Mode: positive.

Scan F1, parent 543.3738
OTHER PEAKS [below 10%]:
75.0444 [C3H7O2+] / 87.0808 [C5H11O+] / 99.0806 [C6H11O+] / 525.2617 / 205.1436 [C10H21O4+] / 145.0862 [C7H13O3+] / 448.3518 / 97.0651 / 113.0600 / 177.1130 / 430.8456
MAIN PEAKS [above 10% of base peak]:
89.0599 [C4H9O2+] / 103.0754 [C5H11O2+] / 147.1017 [C7H15O3+] / 133.0860 [C6H13O3+] / 101.0598 [C5H9O2+] / 115.0756 [C6H11O2+] / 117.0909 [C6H13O2+] / 161.1176 [C8H17O3+] / 87.0443 [C4H7O2+] / 447.3483 / 191.1282 [C9H19O4+]
C26H55O11+; most likely C26H54O11 as [M+H]+. No structure assigned. Class: Organooxygen compounds. RT 399 s.

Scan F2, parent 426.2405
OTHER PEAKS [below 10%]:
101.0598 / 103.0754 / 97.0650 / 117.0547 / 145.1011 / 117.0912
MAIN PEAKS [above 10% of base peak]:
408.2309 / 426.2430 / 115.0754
Neutral losses: H2O to 408.2309. Tentative formulas, best first: C22H37NO5P+ (88% of fragment height); C23H37ClNO4+ (91% of fragment height); C27H33NNaO2+ (85% of fragment height). The first would be C22H36NO5P as [M+H]+. Assuming C22H37NO5P+: peaks explained: 408.2309 C22H35NO4P+, 115.0754 C6H11O2+, 103.0754 C5H11O2+, 101.0598 C5H9O2+. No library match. RT 404 s.

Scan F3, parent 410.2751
OTHER PEAKS [below 10%]:
233.1752 [C12H25O4+] / 99.0808 [C6H11O+] / 251.1864 [C12H27O5+] / 101.0962 [C6H13O+] / 259.1324 / 291.1572
MAIN PEAKS [above 10% of base peak]:
117.0911 [C6H13O2+] / 102.0550 [C4H8NO2+] / 175.1331 [C9H19O3+] / 367.2704 [C18H39O7+ (loss of HNCO)] / 115.0754 [C6H11O2+]
C19H40NO8+; most likely C19H39NO8 as [M+H]+. No structure assigned. Class: Carboxylic acids and derivatives. RT 392 s.
Possible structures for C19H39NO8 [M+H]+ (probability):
  CC(CO)OCC(C)OCC(C)OCC(C)OCC(C)OCC(C)OC(N)=O (in silico) (10%)
  CC(O)COC(C)COC(C)COC(C)COC(C)COC(C)COC(N)=O (in silico) (4%)
  something else (86%)

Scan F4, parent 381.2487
OTHER PEAKS [below 10%]:
335.1853 / 345.1711 / 317.1754 / 363.1800 / 117.0914 [C6H13O2+] / 247.1671 / 115.0758 [C6H11O2+] / 299.1631 / 151.0754 / 89.0598 / 95.0492 / 122.0712 / 173.0968 / 165.0912 / 145.1014 / 105.0704 / 135.0810 / 121.0647
MAIN PEAKS [above 10% of base peak]:
101.0599 [C5H9O2+] / 87.0443 [C4H7O2+] / 131.0704 [C6H11O3+] / 103.0755 [C5H11O2+]
Ion formula probably C18H37O8+. Another ion of the same compound would help confirm this. RT 387 s.

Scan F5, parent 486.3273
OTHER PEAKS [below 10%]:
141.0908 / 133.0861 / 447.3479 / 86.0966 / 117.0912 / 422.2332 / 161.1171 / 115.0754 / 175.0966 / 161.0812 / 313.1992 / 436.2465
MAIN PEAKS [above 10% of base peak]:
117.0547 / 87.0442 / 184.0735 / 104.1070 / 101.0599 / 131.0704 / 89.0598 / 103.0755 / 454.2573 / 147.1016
Small ions: 161.1171 C8H17O3+, 161.0812 C7H13O4+, 147.1016 C7H15O3+, 141.0908 C8H13O2+, 133.0861 C6H13O3+, 131.0704 C6H11O3+, 117.0912 C6H13O2+, 117.0547 C5H9O3+, 115.0754 C6H11O2+, 104.1070 C5H14NO+, 103.0755 C5H11O2+, 101.0599 C5H9O2+, 89.0598 C4H9O2+, 87.0442 C4H7O2+, 86.0966 C5H12N+. Formula: undetermined. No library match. RT 396 s.

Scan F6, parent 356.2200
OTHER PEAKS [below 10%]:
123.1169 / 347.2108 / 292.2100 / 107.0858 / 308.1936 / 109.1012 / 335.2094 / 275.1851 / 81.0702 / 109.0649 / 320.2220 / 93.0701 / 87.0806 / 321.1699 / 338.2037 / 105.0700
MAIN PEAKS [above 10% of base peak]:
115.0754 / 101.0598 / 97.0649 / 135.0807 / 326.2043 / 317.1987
Small ions: 135.0807 C9H11O+, 123.1169 C9H15+, 115.0754 C6H11O2+, 109.1012 C8H13+, 109.0649 C7H9O+, 107.0858 C8H11+, 101.0598 C5H9O2+, 97.0649 C6H9O+, 81.0702 C6H9+. Formula: undetermined. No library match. RT 376 s.

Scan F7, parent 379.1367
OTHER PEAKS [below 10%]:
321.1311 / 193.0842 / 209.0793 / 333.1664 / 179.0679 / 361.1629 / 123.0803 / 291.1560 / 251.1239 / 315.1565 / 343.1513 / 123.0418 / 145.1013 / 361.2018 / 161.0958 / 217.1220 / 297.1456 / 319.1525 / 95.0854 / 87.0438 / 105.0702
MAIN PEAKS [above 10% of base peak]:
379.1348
Small ions: 145.1013 C11H13+, 123.0803 C8H11O+, 105.0702 C8H9+, 95.0854 C7H11+, 87.0438 C4H7O2+. Tentative formulas, best first: C17H24NaO8+ (76% of fragment height). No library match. RT 399 s.

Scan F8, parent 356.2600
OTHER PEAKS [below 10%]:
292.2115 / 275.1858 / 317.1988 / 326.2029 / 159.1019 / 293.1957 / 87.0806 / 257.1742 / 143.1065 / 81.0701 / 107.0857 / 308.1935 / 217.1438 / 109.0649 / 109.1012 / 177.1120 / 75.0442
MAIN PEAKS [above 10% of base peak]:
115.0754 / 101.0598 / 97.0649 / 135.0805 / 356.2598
Small ions: 135.0805 C9H11O+, 115.0754 C6H11O2+, 101.0598 C5H9O2+, 97.0649 C6H9O+. Formula: undetermined. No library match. RT 373 s.

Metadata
Sample origin: Pseudo-nitzschia subpacifica
MS platform: Q-Exactive
Preparation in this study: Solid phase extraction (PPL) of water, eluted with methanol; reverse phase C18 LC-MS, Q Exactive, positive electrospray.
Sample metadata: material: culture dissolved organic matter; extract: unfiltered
Study: Pseudonitzschia Metabolomes
